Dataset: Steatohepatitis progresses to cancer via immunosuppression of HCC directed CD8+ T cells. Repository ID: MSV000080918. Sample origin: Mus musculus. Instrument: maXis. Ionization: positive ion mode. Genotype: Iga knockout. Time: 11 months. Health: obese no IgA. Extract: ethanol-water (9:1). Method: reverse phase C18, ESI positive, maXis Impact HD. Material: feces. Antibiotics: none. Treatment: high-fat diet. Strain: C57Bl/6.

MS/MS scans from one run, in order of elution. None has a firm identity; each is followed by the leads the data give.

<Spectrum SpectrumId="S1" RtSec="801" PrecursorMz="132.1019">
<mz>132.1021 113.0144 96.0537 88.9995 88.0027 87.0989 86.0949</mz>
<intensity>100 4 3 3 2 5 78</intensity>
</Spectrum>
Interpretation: Ion formula C6H14NO2+; adduct and structure open. A better scan would help confirm this.

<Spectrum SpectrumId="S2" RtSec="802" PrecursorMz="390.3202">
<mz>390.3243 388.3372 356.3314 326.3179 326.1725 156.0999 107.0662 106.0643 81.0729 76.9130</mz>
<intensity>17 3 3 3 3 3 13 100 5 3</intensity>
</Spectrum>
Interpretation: Candidate ion formulas, none certain: C25H44NS+ (score 0.20, explains 45%). Low-mass fragments fit 106.0643 C7H8N+.

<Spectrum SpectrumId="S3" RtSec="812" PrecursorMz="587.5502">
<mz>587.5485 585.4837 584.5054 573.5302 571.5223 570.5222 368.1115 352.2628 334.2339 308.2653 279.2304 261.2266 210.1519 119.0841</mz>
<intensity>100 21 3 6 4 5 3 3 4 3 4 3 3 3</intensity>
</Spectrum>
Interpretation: Best ion formula, uncertain: C36H72N2NaO2+. Another ion of the same compound would help confirm this.

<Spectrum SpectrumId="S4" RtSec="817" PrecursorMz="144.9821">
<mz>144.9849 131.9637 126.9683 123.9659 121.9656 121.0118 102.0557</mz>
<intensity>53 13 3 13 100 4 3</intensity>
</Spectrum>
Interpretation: Reads as inorganic or metal-containing ion. (p = 0.80)

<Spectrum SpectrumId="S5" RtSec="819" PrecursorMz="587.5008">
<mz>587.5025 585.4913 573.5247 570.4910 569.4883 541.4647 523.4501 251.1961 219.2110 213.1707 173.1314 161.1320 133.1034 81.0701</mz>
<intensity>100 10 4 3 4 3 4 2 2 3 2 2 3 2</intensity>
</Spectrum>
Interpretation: Neutral losses: H2O to 569.4883. Low-mass fragments fit 161.1320 C12H17+, 81.0701 C6H9+.

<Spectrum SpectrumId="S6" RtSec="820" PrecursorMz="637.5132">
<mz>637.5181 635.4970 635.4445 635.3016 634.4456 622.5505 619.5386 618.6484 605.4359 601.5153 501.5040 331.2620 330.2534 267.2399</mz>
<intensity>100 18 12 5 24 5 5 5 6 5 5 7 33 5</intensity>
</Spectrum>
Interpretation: Not annotated.

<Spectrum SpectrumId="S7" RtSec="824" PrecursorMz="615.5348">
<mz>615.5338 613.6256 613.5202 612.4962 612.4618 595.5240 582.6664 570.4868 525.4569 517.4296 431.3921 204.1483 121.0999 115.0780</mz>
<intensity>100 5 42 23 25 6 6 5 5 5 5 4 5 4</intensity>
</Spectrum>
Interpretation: Best ion formula, uncertain: C40H71O4+. A better scan would help confirm this.

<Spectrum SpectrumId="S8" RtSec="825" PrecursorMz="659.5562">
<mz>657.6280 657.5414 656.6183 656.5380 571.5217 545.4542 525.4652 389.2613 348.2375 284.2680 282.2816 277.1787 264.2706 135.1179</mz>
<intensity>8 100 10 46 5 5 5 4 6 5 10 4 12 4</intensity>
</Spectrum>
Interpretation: Reads as inorganic or metal-containing ion. A better scan would help confirm this. (p = 0.75)

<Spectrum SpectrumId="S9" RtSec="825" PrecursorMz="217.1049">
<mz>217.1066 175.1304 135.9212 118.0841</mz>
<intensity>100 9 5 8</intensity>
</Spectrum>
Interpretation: Reads as inorganic or metal-containing ion. A better scan would help confirm this. (p = 0.73)

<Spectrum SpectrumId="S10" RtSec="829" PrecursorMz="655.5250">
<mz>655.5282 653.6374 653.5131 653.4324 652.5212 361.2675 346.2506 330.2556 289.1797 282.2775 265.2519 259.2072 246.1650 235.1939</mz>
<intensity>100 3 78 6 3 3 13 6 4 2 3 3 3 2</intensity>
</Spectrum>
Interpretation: Reads as inorganic or metal-containing ion. A better scan would help confirm this. (p = 0.77)

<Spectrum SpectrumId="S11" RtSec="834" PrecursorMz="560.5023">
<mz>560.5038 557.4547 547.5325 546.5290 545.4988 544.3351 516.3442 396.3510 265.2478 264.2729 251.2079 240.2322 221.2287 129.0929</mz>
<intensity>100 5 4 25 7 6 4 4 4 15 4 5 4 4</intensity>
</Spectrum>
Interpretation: Best ion formula, uncertain: C36H66NO3+. A better scan would help confirm this.

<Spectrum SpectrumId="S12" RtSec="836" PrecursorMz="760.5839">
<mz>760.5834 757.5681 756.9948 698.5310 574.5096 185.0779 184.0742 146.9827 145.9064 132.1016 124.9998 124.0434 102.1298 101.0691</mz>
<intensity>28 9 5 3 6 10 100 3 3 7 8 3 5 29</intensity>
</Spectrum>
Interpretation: Ion C42H83NO8P+, likely [M+H]+ of C42H82NO8P; structure open. Likely class: Glycerophospholipids. (p = 0.75).
Peak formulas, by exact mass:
- 124.9998 = C2H6O4P+
- 132.1016 = C6H14NO2+
- 184.0742 = C5H15NO4P+
- 760.5834 = C42H83NO8P+ (precursor)

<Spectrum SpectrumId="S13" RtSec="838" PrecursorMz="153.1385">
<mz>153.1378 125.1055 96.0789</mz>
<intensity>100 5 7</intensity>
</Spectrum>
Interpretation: Best ion formula, uncertain: C9H17N2+. A better scan would help confirm this.

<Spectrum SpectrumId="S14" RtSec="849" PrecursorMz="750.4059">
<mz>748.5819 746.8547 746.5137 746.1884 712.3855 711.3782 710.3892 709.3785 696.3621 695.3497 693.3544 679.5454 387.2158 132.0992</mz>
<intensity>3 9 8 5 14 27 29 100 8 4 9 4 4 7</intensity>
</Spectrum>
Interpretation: Candidate ion formulas, none certain: C37H61NNaO13+ (score 0.10, explains 58%).

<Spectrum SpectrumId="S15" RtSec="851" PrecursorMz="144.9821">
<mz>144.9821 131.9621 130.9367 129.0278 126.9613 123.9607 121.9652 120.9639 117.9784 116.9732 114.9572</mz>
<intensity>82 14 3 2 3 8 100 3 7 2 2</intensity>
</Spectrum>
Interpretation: Reads as inorganic or metal-containing ion. (p = 0.80)

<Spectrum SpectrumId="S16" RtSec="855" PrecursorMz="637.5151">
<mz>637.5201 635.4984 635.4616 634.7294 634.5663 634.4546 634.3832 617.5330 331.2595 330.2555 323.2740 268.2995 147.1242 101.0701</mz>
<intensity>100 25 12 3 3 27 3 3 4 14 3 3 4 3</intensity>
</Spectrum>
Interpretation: Low-mass fragments fit 147.1242 C5H15N4O+, 101.0701 C4H9N2O+.

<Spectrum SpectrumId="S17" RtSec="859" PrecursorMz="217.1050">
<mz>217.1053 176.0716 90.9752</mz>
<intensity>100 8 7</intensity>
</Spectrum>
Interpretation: Reads as inorganic or metal-containing ion. A better scan would help confirm this. (p = 0.78)

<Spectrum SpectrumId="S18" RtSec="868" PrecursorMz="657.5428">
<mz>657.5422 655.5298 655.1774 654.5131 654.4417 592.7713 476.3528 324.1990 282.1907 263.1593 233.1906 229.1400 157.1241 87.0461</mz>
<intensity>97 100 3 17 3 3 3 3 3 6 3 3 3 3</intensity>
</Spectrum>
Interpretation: Best ion formula, uncertain: C40H74NaO5+. A better scan would help confirm this.

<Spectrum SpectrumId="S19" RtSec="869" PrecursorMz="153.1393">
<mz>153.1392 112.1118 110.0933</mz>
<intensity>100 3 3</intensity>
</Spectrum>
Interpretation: Best ion formula, uncertain: C9H17N2+. A better scan would help confirm this. (p = 0.86).
Peak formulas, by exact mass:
- 112.1118 = C7H14N+ (C2H3N lost)
- 153.1392 = C9H17N2+ (precursor)

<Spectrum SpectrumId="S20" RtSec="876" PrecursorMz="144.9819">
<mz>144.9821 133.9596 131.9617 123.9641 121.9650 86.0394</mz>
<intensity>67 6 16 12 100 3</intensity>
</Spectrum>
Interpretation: Reads as inorganic or metal-containing ion. (p = 0.80)

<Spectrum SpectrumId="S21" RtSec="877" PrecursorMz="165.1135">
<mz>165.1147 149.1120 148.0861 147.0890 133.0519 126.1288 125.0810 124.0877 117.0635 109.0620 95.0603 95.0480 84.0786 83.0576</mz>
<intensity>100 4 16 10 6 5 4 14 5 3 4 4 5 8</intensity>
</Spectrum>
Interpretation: Ion formula C8H13N4+; adduct and structure open. A better scan would help confirm this.

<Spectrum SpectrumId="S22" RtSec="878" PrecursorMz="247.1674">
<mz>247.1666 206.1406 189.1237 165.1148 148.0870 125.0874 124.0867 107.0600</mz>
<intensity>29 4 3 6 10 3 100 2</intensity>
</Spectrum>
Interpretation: Best ion formula, uncertain: C12H19N6+. (p = 0.74).
Peak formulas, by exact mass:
- 124.0867 = C6H10N3+
- 148.0870 = C8H10N3+ (C4H9N3 lost)
- 247.1666 = C12H19N6+ (precursor)

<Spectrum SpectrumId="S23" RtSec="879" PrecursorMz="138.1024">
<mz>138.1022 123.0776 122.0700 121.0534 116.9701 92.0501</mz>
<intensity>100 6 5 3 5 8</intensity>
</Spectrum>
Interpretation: Best ion formula, uncertain: C7H12N3+. A better scan would help confirm this.

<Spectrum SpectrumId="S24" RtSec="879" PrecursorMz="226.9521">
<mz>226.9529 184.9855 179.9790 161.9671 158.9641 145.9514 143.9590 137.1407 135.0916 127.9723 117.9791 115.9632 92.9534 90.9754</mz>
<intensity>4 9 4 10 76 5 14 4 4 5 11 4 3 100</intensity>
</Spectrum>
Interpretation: Reads as inorganic or metal-containing ion. (p = 0.80)

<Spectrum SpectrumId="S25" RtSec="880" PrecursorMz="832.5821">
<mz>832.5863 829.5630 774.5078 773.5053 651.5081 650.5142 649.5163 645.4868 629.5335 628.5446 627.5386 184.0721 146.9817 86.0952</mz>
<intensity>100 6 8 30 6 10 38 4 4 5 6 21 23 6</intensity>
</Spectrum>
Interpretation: Tentatively the lipid PC 38:4 (C46H84NO8P, [M+Na]+). A better scan would help confirm this. (p = 0.69).
Peak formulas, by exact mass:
- 146.9817 = C2H5NaO4P+
- 184.0721 = C9H12O4+•
- 627.5386 = C44H69NO+•
- 773.5053 = C43H75NaO8P+ (C3H9N lost)
- 832.5863 = C46H84NNaO8P+ (precursor)

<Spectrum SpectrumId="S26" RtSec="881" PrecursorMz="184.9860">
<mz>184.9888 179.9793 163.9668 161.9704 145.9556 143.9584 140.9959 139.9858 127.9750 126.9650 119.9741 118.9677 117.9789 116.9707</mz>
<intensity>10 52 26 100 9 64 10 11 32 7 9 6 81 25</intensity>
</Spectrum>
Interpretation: Reads as inorganic or metal-containing ion. (p = 0.80)

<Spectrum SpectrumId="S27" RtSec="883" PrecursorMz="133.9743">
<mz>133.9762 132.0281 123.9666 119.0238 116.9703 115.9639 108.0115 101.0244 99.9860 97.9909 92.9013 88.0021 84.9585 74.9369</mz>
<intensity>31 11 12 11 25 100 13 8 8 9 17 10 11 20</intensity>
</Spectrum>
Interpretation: Reads as inorganic or metal-containing ion. (p = 0.80)

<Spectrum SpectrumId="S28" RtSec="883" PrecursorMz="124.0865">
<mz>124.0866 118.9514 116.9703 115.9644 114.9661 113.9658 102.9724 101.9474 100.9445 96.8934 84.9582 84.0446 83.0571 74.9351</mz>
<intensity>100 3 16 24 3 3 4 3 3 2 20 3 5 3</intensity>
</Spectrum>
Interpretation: Reads as inorganic or metal-containing ion. (p = 0.80)

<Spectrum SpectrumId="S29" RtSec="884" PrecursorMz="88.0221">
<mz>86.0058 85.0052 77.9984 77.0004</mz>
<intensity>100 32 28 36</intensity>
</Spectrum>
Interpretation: Ion formula C3H6NS+; adduct and structure open. A better scan would help confirm this.
